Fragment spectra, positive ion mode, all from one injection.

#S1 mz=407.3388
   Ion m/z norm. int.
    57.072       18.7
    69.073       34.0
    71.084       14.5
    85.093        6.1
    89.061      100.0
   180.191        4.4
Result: [M+H]+ of C22H46O6; probably Laureth-5, CCCCCCCCCCCCOCCOCCOCCOCCOCCO or a near isomer. RT 1672 s.
Annotated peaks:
71.084 C5H11+
57.072 C4H9+
Candidates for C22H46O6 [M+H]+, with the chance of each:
Laureth-5, CCCCCCCCCCCCOCCOCCOCCOCCOCCO, p=84%
not listed, p=16%

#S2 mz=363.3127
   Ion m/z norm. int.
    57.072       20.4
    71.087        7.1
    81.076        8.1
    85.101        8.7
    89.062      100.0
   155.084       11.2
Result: Ion formula C20H43O5+; adduct and structure open. This scan alone may not settle the call. Much of the strong signal is not assigned to this ion. RT 1675 s.

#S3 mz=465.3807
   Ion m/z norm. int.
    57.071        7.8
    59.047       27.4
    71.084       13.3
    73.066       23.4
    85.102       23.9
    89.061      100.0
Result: Best ion formula, uncertain: C25H53O7+. RT 1663 s.
Annotated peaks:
85.102 C6H13+
73.066 C4H9O+
71.084 C5H11+
57.071 C4H9+

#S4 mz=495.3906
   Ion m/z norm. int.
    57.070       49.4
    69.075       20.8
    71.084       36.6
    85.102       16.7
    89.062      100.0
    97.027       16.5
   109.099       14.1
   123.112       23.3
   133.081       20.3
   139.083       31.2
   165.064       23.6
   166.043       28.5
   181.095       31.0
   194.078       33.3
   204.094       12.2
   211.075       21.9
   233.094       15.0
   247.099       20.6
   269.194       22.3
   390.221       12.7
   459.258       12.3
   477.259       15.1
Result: Ion formula C26H55O8+; adduct and structure open. This scan alone may not settle the call. Much of the strong signal is not assigned to this ion. RT 1668 s.

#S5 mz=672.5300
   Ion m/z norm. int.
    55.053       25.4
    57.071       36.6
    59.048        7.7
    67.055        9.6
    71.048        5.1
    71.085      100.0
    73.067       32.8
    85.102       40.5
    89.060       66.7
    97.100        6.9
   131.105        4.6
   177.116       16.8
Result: C34H74NO11+; most likely C34H70O11 as [M+NH4]+. No structure assigned. RT 1683 s.
Annotated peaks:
131.105 C7H15O2+
97.100 C7H13+
89.060 C4H9O2+
85.102 C6H13+
71.085 C5H11+
71.048 C4H7O+
67.055 C5H7+
59.048 C3H7O+
57.071 C4H9+
55.053 C4H7+
Candidates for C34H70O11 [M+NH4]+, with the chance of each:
CCCCCCCCCCCCCCOCCOCCOCCOCCOCCOCCOCCOCCOCCOCCO, p=46%
CCCCCCCCCCCCOCCOCCOCCOCCOCCOCCOCCOCCOCCOCCOCC, p=9%
not listed, p=45%

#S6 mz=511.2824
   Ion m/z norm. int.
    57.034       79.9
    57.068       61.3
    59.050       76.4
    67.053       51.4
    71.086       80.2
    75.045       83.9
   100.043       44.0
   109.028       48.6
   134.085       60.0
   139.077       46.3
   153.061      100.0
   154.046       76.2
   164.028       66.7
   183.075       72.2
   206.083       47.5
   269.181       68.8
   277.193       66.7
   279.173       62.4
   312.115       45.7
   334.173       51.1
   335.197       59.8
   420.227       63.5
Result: Small ions: 75.045 C3H7O2+, 71.086 C5H11+, 59.050 C3H7O+, 57.034 C3H5O+. RT 1670 s.

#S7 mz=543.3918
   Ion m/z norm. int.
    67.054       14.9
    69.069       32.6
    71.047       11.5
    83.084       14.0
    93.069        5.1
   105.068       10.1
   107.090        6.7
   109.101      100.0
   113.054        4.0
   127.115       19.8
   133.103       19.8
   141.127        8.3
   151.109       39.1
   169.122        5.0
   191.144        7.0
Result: Small ions: 83.084 C6H11+, 69.069 C5H9+. RT 1671 s.

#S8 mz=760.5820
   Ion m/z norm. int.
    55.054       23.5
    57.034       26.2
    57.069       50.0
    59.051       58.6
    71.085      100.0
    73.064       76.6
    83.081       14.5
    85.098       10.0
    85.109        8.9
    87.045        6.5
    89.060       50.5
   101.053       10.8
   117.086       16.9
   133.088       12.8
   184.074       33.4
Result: Small ions: 89.060 C4H9O2+, 87.045 C4H7O2+, 71.085 C5H11+, 59.051 C3H7O+, 57.069 C4H9+, 57.034 C3H5O+, 55.054 C4H7+. Often a marker: 89.060 (polyethylene glycol unit); isomers are possible. RT 1673 s.

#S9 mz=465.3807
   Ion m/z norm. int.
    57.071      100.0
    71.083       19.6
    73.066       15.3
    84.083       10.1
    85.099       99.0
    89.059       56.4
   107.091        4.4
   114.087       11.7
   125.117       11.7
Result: Best ion formula, uncertain: C25H53O7+. Likely class: Organooxygen compounds. RT 1677 s.
Annotated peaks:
85.099 C6H13+
73.066 C4H9O+
57.071 C4H9+
Candidates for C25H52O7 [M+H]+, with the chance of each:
CCCCCCCCCCCCCOCCOCCOCCOCCOCCOCCO, p=36%
CCCCCCCOCCOCCOCCOCCOCCOCCOCCCCCC, p=5%
not listed, p=59%

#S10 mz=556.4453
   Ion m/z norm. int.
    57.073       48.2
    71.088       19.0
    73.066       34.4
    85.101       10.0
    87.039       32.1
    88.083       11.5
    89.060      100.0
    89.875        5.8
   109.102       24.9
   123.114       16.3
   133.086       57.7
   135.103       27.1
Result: [M+NH4]+ of C28H58O9; probably Octaethylene glycol monododecyl ether, CCCCCCCCCCCCOCCOCCOCCOCCOCCOCCOCCOCCO or a near isomer. Likely class: Organooxygen compounds. RT 1665 s.
Annotated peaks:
135.103 C6H15O3+
133.086 C6H13O3+
109.102 C8H13+
89.060 C4H9O2+
85.101 C6H13+
73.066 C4H9O+
Candidates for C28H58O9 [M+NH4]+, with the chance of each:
Octaethylene glycol monododecyl ether, CCCCCCCCCCCCOCCOCCOCCOCCOCCOCCOCCOCCO, p=71%
not listed, p=29%

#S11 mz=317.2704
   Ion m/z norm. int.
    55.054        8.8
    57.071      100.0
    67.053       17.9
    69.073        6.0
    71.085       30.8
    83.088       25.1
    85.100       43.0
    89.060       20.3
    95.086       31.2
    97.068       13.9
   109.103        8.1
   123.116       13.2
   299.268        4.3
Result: Likely the lipid MG 15:0 (C18H36O4, [M+H]+). RT 1668 s.
Annotated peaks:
123.116 C9H15+
95.086 C7H11+
85.100 C6H13+
71.085 C5H11+
67.053 C5H7+
57.071 C4H9+
55.054 C4H7+

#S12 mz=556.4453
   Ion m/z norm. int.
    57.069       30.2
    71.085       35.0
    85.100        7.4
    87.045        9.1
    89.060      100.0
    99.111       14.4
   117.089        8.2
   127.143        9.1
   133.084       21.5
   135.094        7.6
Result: [M+NH4]+ of C28H58O9; probably Octaethylene glycol monododecyl ether, CCCCCCCCCCCCOCCOCCOCCOCCOCCOCCOCCOCCO or a near isomer. Likely class: Organooxygen compounds. RT 1666 s.
Annotated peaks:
133.084 C6H13O3+
89.060 C4H9O2+
87.045 C4H7O2+
85.100 C6H13+
71.085 C5H11+
57.069 C4H9+
Candidates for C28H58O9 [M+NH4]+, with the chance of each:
Octaethylene glycol monododecyl ether, CCCCCCCCCCCCOCCOCCOCCOCCOCCOCCOCCOCCO, p=72%
not listed, p=28%

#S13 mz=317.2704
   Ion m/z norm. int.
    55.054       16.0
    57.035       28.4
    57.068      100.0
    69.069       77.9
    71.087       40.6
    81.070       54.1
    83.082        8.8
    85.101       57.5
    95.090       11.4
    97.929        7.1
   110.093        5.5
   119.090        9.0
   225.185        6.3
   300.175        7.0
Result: C18H37O4+; most likely C18H36O4 as [M+H]+. No structure assigned. RT 1680 s.
Annotated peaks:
85.101 C6H13+
81.070 C6H9+
71.087 C5H11+
69.069 C5H9+
57.035 C3H5O+
55.054 C4H7+

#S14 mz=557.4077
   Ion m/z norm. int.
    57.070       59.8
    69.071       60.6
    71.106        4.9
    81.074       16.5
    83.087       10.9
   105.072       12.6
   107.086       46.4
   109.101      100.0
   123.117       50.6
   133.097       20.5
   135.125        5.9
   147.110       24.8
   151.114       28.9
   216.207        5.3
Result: Small ions: 123.117 C9H15+, 107.086 C8H11+, 83.087 C6H11+, 69.071 C5H9+, 57.070 C4H9+. RT 1691 s.

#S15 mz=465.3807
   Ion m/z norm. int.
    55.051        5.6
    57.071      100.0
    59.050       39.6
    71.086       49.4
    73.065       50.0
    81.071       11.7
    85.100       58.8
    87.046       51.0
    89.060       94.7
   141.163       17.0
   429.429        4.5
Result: Best ion formula, uncertain: C25H53O7+. RT 1678 s.
Annotated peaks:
141.163 C10H21+
85.100 C6H13+
81.071 C6H9+
73.065 C4H9O+
71.086 C5H11+
59.050 C3H7O+
57.071 C4H9+
Candidates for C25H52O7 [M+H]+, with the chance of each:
CCCCCCCCCCCCCOCCOCCOCCOCCOCCOCCO, p=36%
CCCCCCCOCCOCCOCCOCCOCCOCCOCCCCCC, p=5%
not listed, p=59%

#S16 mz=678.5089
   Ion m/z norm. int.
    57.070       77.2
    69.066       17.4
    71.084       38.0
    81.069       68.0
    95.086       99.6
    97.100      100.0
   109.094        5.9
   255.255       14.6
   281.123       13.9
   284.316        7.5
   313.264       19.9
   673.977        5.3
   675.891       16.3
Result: A weak lead: PE 31:0, C36H72NO8P, [M+H]+. RT 1683 s.
Annotated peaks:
97.100 C7H13+
95.086 C7H11+
81.069 C6H9+
71.084 C5H11+
57.070 C4H9+

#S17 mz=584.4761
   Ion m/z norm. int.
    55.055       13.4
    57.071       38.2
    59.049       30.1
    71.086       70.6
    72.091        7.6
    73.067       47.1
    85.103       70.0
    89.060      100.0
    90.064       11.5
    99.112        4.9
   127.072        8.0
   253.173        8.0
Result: Tentatively CCCCCCCCCCCCCCOCCOCCOCCOCCOCCOCCOCCOCCO or a related isomer (C30H62O9, [M+NH4]+). Likely class: Organooxygen compounds. This scan alone may not settle the call. RT 1691 s.
Annotated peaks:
89.060 C4H9O2+
71.086 C5H11+
59.049 C3H7O+
57.071 C4H9+
55.055 C4H7+
Candidates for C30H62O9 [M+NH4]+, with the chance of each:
CCCCCCCCCCCCCCOCCOCCOCCOCCOCCOCCOCCOCCO, p=50%
not listed, p=50%

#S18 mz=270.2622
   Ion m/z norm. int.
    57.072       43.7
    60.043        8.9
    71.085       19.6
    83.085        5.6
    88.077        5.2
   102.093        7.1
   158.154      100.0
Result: Small ions: 60.043 C2H6NO+, 57.072 C4H9+. RT 1662 s.

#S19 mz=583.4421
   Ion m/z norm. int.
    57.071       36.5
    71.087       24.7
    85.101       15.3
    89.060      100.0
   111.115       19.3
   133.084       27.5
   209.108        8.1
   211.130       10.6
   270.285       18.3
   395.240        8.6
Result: [M+H]+ of C30H62O10; probably Polidocanol, CCCCCCCCCCCCOCCOCCOCCOCCOCCOCCOCCOCCOCCO or a near isomer. RT 1663 s.
Annotated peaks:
133.084 C6H13O3+
111.115 C8H15+
89.060 C4H9O2+
85.101 C6H13+
71.087 C5H11+
57.071 C4H9+
Candidates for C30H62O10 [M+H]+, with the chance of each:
Polidocanol, CCCCCCCCCCCCOCCOCCOCCOCCOCCOCCOCCOCCOCCO, p=83%
not listed, p=17%

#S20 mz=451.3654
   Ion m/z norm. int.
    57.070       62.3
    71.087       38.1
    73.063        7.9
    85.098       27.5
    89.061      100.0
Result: [M+H]+ of C24H50O7; probably Hexaethylene glycol monododecyl ether, CCCCCCCCCCCCOCCOCCOCCOCCOCCOCCO or a near isomer. RT 1669 s.
Annotated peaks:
73.063 C4H9O+
71.087 C5H11+
57.070 C4H9+
Candidates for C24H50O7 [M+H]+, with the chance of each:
Hexaethylene glycol monododecyl ether, CCCCCCCCCCCCOCCOCCOCCOCCOCCOCCO, p=71%
not listed, p=29%

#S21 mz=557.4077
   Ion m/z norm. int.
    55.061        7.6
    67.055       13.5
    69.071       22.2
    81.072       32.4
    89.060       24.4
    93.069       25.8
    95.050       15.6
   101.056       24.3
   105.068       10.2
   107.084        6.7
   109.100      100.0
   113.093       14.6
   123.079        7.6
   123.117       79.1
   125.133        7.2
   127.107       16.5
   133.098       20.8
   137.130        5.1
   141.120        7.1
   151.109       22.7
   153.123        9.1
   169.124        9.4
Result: Small ions: 125.133 C9H17+, 123.117 C9H15+, 89.060 C4H9O2+, 69.071 C5H9+, 67.055 C5H7+. Often a marker: 89.060 (polyethylene glycol unit); isomers are possible. RT 1676 s.

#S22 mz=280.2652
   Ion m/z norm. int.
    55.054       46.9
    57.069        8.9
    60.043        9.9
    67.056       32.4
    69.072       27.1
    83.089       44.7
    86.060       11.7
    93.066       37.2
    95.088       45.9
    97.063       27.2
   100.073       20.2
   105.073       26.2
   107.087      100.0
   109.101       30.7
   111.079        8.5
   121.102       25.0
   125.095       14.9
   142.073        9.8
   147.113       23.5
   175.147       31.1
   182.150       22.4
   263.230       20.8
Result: Ion formula C18H34NO+; adduct and structure open. Much of the strong signal is not assigned to this ion. RT 1687 s.

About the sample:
Sample origin: Nocardia sp.
Acquired on: 6530A Q-TOF LC/MS
Preparation in this study: Bacterial extracts at 300 ng/uL, 2 uL injection, reverse phase C18 LC, positive electrospray ionization on an Agilent 6530A Q-TOF.
Latitude and longitude as deposited: 26.59 N, 102.03 W
Strain: CC227C
Title: Mexican Actinobacterial Isolates
